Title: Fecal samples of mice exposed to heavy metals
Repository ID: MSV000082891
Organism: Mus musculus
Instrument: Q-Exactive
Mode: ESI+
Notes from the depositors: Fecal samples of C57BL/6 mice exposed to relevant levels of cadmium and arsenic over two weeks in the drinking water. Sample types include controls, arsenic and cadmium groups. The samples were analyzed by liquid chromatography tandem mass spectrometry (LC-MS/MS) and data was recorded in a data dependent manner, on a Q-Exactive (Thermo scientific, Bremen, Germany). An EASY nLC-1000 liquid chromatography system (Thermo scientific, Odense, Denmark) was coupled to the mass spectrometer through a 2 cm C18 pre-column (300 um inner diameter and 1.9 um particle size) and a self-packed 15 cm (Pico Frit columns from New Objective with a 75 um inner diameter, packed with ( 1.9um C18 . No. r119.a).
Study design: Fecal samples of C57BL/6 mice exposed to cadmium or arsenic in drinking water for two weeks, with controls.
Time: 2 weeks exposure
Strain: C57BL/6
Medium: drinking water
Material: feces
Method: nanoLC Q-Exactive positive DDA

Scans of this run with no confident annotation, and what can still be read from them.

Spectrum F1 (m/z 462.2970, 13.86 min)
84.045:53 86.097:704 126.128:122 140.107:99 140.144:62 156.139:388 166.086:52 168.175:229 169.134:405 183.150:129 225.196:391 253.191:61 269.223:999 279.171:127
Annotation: Likely formula C25H39N3O5 ([M+H]+, ion C25H40N3O5+). Confidence 0.76.
Peak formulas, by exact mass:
84.045 C4H6NO+
86.097 C5H12N+
126.128 C8H16N+
140.107 C8H14NO+
140.144 C9H18N+
156.139 C9H18NO+
166.086 C9H12NO2+
168.175 C11H22N+
169.134 C9H17N2O+
183.150 C10H19N2O+
225.196 C13H25N2O+
253.191 C14H25N2O2+
269.223 C15H29N2O2+ loss of C10H11NO3
279.171 C15H23N2O3+ loss of C10H17NO2

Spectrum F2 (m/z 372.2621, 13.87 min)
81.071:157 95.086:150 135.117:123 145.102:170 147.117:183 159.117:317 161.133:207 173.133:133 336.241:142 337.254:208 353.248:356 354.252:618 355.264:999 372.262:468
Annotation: Tentative composition C24H35O3+. The selected precursor is its M+1 isotope peak. Confidence 0.87.

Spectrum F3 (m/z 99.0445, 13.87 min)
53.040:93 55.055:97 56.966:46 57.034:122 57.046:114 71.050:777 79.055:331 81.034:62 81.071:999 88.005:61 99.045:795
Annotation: Tentative composition C5H7O2+.

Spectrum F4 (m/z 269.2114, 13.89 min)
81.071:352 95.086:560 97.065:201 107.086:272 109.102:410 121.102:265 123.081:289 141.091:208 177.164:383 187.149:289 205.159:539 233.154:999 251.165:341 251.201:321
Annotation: Composition C16H29O3+; not identified further. Confidence 0.95.
Peak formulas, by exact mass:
81.071 C6H9+ loss of C10H20O3
95.086 C7H11+ loss of C9H18O3
97.065 C6H9O+ loss of C10H20O2
107.086 C8H11+ loss of C8H18O3
109.102 C8H13+ loss of C8H16O3
121.102 C9H13+ loss of C7H16O3
123.081 C8H11O+ loss of C8H18O2
141.091 C8H13O2+ loss of C8H16O
177.164 C13H21+ loss of C3H8O3
187.149 C14H19+ loss of C2H10O3
205.159 C14H21O+ loss of C2H8O2
251.201 C16H27O2+ loss of H2O

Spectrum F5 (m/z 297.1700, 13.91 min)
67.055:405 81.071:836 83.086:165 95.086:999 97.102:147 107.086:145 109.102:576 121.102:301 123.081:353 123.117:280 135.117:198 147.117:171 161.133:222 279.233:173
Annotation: Composition C16H25O5+; not identified further. This scan alone may not settle the call. Confidence 0.95.
Peak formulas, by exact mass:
67.055 C5H7+
81.071 C6H9+
83.086 C6H11+
95.086 C7H11+
97.102 C7H13+
107.086 C8H11+ loss of C8H14O5
109.102 C8H13+ loss of C8H12O5
121.102 C9H13+ loss of C7H12O5
123.081 C8H11O+ loss of C8H14O4
123.117 C9H15+ loss of C7H10O5
135.117 C10H15+ loss of C6H10O5
147.117 C11H15+ loss of C5H10O5
161.133 C12H17+ loss of C4H8O5

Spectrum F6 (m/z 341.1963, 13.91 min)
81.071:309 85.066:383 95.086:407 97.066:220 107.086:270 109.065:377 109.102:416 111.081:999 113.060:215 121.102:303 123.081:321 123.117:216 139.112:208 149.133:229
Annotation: Likely formula C18H28O6 ([M+H]+, ion C18H29O6+). Confidence 0.75.
Peak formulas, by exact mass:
81.071 C6H9+
85.066 C5H9O+
95.086 C7H11+
97.066 C6H9O+
107.086 C8H11+
109.065 C7H9O+
109.102 C8H13+
111.081 C7H11O+
113.060 C6H9O2+
121.102 C9H13+
123.081 C8H11O+
123.117 C9H15+
139.112 C9H15O+
149.133 C11H17+ loss of C7H12O6

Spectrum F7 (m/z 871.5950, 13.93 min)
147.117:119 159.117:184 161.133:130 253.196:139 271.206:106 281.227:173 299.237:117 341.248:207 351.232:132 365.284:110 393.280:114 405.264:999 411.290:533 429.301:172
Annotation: Fragments with one fitting formula: 161.133 C12H17+, 159.117 C12H15+, 147.117 C11H15+.

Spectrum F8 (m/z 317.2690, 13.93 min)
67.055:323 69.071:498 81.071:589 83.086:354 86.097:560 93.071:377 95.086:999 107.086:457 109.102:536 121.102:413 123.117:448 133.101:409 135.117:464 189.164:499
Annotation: Fragments with one fitting formula: 109.102 C8H13+, 107.086 C8H11+, 95.086 C7H11+, 93.071 C7H9+, 86.097 C5H12N+, 83.086 C6H11+, 81.071 C6H9+, 69.071 C5H9+, 67.055 C5H7+. Often a marker: 86.097 (leucine or isoleucine immonium); isomers are possible.

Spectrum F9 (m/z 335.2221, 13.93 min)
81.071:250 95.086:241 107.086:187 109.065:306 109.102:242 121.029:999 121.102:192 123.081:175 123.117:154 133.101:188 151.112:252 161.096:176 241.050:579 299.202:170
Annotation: Likely formula C20H30O4 ([M+H]+, ion C20H31O4+). Confidence 0.86.
Peak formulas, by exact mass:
81.071 C6H9+
95.086 C7H11+
107.086 C8H11+
109.065 C7H9O+
109.102 C8H13+
121.029 C7H5O2+
121.102 C9H13+
123.081 C8H11O+
123.117 C9H15+
133.101 C10H13+
151.112 C10H15O+ loss of C10H16O3
161.096 C11H13O+ loss of C9H18O3
299.202 C20H27O2+ loss of 2 H2O

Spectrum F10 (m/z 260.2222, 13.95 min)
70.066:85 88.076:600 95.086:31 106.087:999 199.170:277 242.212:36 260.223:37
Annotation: Likely N,N-bis(2-hydroxyethyl)decanamide, CCCCCCCCCC(=O)N(CCO)CCO (C14H29NO3, [M+H]+). Class: Fatty Acyls. Confidence 0.77.
Candidates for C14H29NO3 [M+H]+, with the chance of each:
N,N-bis(2-hydroxyethyl)decanamide, CCCCCCCCCC(=O)N(CCO)CCO: 0.77
not listed: 0.23
Peak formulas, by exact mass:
70.066 C4H8N+ loss of C10H22O3
88.076 C4H10NO+ loss of C10H20O2
106.087 C4H12NO2+ (*N(CCO)CCO)
199.170 C12H23O2+ loss of C2H7NO
260.223 precursor

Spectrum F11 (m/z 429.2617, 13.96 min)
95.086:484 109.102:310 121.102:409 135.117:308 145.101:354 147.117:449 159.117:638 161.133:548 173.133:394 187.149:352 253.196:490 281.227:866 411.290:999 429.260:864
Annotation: Fragments with one fitting formula: 173.133 C13H17+, 161.133 C12H17+, 159.117 C12H15+, 147.117 C11H15+, 145.101 C11H13+, 135.117 C10H15+, 121.102 C9H13+, 109.102 C8H13+, 95.086 C7H11+.

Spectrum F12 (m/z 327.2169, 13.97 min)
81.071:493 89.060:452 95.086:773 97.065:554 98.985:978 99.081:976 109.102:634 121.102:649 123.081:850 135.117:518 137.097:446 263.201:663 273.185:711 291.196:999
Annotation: Tentative composition C18H31O5+. Confidence 0.63.
Peak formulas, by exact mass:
81.071 C6H9+
95.086 C7H11+
97.065 C6H9O+
99.081 C6H11O+
109.102 C8H13+
121.102 C9H13+
123.081 C8H11O+
135.117 C10H15+ loss of C8H16O5
137.097 C9H13O+ loss of C9H18O4
263.201 C17H27O2+ loss of CH2O2 + H2O
273.185 C18H25O2+ loss of 3 H2O
291.196 C18H27O3+ loss of 2 H2O

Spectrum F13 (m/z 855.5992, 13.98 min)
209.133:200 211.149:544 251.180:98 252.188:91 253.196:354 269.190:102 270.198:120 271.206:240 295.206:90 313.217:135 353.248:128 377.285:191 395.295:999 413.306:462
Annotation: No annotation.

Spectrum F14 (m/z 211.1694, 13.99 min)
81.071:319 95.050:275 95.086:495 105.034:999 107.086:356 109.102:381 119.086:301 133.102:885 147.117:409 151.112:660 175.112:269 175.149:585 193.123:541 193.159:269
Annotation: Likely formula C13H22O2 ([M+H]+, ion C13H23O2+). Confidence 0.91.
Peak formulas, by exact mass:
81.071 C6H9+ loss of C7H14O2
95.050 C6H7O+ loss of C7H16O
95.086 C7H11+ loss of C6H12O2
107.086 C8H11+ loss of C5H12O2
109.102 C8H13+ loss of C5H10O2
133.102 C10H13+ loss of C3H10O2
147.117 C11H15+ loss of C2H8O2
151.112 C10H15O+ loss of C3H8O
175.149 C13H19+ loss of 2 H2O
193.159 C13H21O+ loss of H2O

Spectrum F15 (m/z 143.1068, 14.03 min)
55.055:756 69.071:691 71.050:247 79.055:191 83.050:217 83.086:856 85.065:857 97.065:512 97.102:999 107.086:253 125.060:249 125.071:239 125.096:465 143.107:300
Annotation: Likely formula C8H14O2 ([M+H]+, ion C8H15O2+). Confidence 0.83.
Peak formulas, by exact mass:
55.055 C4H7+ loss of C4H8O2
69.071 C5H9+ loss of C3H6O2
71.050 C4H7O+ loss of C4H8O
79.055 C6H7+ loss of C2H8O2
83.050 C5H7O+ loss of C3H8O
83.086 C6H11+ loss of C2H4O2
85.065 C5H9O+ loss of C3H6O
97.065 C6H9O+ loss of C2H6O
97.102 C7H13+ loss of CH2O2
107.086 C8H11+ loss of 2 H2O
125.096 C8H13O+ loss of H2O
143.107 precursor

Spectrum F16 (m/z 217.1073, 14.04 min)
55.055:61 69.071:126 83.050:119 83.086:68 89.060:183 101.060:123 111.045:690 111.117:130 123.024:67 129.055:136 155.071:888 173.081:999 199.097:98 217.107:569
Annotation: [M+H]+ of C10H16O5; best candidate, uncertain: Lactone G (AA-DEG), O=C1CCCCC(=O)OCCOCCO1. Confidence 0.60.
Candidates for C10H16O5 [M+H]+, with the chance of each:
Lactone G (AA-DEG), O=C1CCCCC(=O)OCCOCCO1: 0.60
not listed: 0.40
Peak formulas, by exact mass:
55.055 C4H7+ loss of C6H10O5
69.071 C5H9+ loss of C5H8O5
83.050 C5H7O+ loss of C5H10O4
83.086 C6H11+ loss of C4H6O5
89.060 C4H9O2+ loss of C6H8O3
101.060 C5H9O2+ loss of C5H8O3
111.045 C6H7O2+ loss of C4H10O3
111.117 C8H15+ loss of C2H2O5
129.055 C6H9O3+ loss of C4H8O2
155.071 C8H11O3+ loss of C2H6O2
173.081 C8H13O4+ loss of C2H4O
199.097 C10H15O4+ loss of H2O
217.107 precursor

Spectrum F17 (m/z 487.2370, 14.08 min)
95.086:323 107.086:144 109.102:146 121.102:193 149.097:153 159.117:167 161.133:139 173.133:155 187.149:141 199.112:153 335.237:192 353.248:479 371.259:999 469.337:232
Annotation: Tentative composition C24H39O8S+. This scan alone may not settle the call. Confidence 0.71.
Candidates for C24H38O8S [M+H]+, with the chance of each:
CC(CCC(=O)O)C1CCC2C3C(OS(=O)(=O)O)CC4CC(=O)CCC4(C)C3CC(O)C12C: 0.14
not listed: 0.86
Peak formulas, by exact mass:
95.086 C7H11+
107.086 C8H11+
109.102 C8H13+
121.102 C9H13+
149.097 C10H13O+
159.117 C12H15+
161.133 C12H17+
173.133 C13H17+
187.149 C14H19+
199.112 C14H15O+

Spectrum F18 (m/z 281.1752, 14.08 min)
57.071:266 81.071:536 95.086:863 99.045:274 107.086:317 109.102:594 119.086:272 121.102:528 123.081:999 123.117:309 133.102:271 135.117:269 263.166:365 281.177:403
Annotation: Tentative composition C16H25O4+. Confidence 0.78.
Peak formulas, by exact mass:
57.071 C4H9+
81.071 C6H9+
95.086 C7H11+ loss of C9H14O4
99.045 C5H7O2+ loss of C11H18O2
107.086 C8H11+ loss of C8H14O4
109.102 C8H13+ loss of C8H12O4
119.086 C9H11+ loss of C7H14O4
121.102 C9H13+ loss of C7H12O4
123.081 C8H11O+ loss of C8H14O3
123.117 C9H15+ loss of C7H10O4
133.102 C10H13+ loss of C6H12O4
135.117 C10H15+ loss of C6H10O4
263.166 C16H23O3+ loss of H2O
281.177 precursor

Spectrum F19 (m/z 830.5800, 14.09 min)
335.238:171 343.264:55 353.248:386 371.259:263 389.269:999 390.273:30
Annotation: [2M+NH4]+ of C24H38O5; a weak lead is CC(CCC(=O)O)C1CCC2C3C(=O)C(O)C4CC(O)CCC4(C)C3CCC12C or something close to it. Class: Steroids and steroid derivatives. Another ion of the same compound would help confirm this. Confidence 0.69.
Peak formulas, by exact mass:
335.238 C24H31O+
343.264 C23H35O2+
353.248 C24H33O2+
371.259 C24H35O3+
389.269 C24H37O4+

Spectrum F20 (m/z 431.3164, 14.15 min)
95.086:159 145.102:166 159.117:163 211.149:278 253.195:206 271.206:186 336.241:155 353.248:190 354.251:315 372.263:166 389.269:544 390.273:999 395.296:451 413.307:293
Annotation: Composition C27H43O4+; not identified further. Class: Steroids and steroid derivatives. Confidence 1.00.
Peak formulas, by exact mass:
95.086 C7H11+
145.102 C11H13+
159.117 C12H15+
211.149 C16H19+
253.195 C19H25+ loss of C8H18O4
271.206 C19H27O+ loss of C8H16O3
353.248 C24H33O2+ loss of C3H10O2
389.269 C24H37O4+ loss of C3H6
395.296 C27H39O2+ loss of 2 H2O
413.307 C27H41O3+ loss of H2O

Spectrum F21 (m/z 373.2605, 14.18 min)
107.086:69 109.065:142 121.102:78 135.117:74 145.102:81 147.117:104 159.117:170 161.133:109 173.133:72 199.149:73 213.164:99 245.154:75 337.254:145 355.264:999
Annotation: Tentative composition C20H37O6+. This scan alone may not settle the call. Some main peaks are unassigned, so the spectrum may be mixed.

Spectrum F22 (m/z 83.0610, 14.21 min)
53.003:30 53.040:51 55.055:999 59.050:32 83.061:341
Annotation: Likely formula C4H6N2 ([M+H]+, ion C4H7N2+).

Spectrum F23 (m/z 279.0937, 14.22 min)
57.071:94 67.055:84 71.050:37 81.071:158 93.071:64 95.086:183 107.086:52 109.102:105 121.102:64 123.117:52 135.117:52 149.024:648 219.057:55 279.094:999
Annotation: Tentative composition C18H16OP+.

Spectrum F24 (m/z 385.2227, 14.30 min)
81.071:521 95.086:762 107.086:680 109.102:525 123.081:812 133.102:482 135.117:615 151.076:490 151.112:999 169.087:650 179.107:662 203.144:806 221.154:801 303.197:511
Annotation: Likely formula C20H32O7 ([M+H]+, ion C20H33O7+). Confidence 0.79.
Peak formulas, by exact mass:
81.071 C6H9+
95.086 C7H11+
107.086 C8H11+
109.102 C8H13+
123.081 C8H11O+
133.102 C10H13+
135.117 C10H15+
151.076 C9H11O2+
151.112 C10H15O+
169.087 C9H13O3+
179.107 C11H15O2+
203.144 C14H19O+ loss of C6H14O6
221.154 C14H21O2+ loss of C6H12O5
303.197 C19H27O3+ loss of CH6O4

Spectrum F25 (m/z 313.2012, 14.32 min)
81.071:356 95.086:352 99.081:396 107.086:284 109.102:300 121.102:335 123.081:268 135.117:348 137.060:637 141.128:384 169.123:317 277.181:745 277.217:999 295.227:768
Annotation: Likely formula C17H28O5 ([M+H]+, ion C17H29O5+). Confidence 0.78.
Peak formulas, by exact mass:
81.071 C6H9+
95.086 C7H11+
99.081 C6H11O+
107.086 C8H11+
109.102 C8H13+
121.102 C9H13+ loss of C8H16O5
123.081 C8H11O+ loss of C9H18O4
135.117 C10H15+ loss of C7H14O5
137.060 C8H9O2+ loss of C9H20O3
141.128 C9H17O+ loss of C8H12O4
169.123 C10H17O2+ loss of C7H12O3
277.181 C17H25O3+ loss of 2 H2O

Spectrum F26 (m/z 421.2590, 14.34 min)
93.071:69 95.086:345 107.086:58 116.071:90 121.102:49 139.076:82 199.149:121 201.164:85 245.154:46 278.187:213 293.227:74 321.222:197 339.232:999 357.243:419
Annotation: Likely formula C24H36O6 ([M+H]+, ion C24H37O6+). Class: Steroids and steroid derivatives. Confidence 0.87.
Peak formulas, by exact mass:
93.071 C7H9+
95.086 C7H11+
107.086 C8H11+
121.102 C9H13+
139.076 C8H11O2+
199.149 C15H19+
201.164 C15H21+
245.154 C16H21O2+ loss of C8H16O4
293.227 C22H29+ loss of C2H8O6
321.222 C23H29O+ loss of CH8O5
339.232 C23H31O2+ loss of CH6O4
357.243 C23H33O3+ loss of CH2O2 + H2O

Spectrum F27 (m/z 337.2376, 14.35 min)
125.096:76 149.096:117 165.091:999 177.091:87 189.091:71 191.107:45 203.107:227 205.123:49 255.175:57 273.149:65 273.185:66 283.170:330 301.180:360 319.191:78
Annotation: Likely formula C20H32O4 ([M+H]+, ion C20H33O4+). Confidence 0.87.
Peak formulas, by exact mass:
125.096 C8H13O+
149.096 C10H13O+ loss of C10H20O3
165.091 C10H13O2+ loss of C10H20O2
177.091 C11H13O2+ loss of C9H20O2
191.107 C12H15O2+ loss of C8H18O2
205.123 C13H17O2+ loss of C7H16O2
255.175 C18H23O+ loss of C2H10O3
273.185 C18H25O2+ loss of C2H8O2

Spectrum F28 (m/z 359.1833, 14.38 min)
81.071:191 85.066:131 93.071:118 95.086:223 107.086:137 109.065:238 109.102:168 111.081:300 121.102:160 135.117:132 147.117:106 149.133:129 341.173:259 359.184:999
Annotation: Precursor loses H2O to 341.173. Fragments with one fitting formula: 149.133 C11H17+, 147.117 C11H15+, 135.117 C10H15+, 121.102 C9H13+, 111.081 C7H11O+, 109.102 C8H13+, 109.065 C7H9O+, 107.086 C8H11+, 95.086 C7H11+, 93.071 C7H9+, 85.066 C5H9O+, 81.071 C6H9+. Tentative formulas, best first: C16H27N2O7+ (score 0.10, explains 100%).

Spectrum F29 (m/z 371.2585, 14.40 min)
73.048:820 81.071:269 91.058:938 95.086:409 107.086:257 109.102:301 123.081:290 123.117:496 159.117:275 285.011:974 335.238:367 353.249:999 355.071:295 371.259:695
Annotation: Likely formula C24H38O5 ([M+H-2H2O]+, ion C24H35O3+). Class: Steroids and steroid derivatives. Confidence 0.74.
Peak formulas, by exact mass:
81.071 C6H9+
95.086 C7H11+
107.086 C8H11+
109.102 C8H13+
123.081 C8H11O+
123.117 C9H15+
159.117 C12H15+
335.238 C24H31O+ loss of 2 H2O
353.249 C24H33O2+ loss of H2O
371.259 precursor
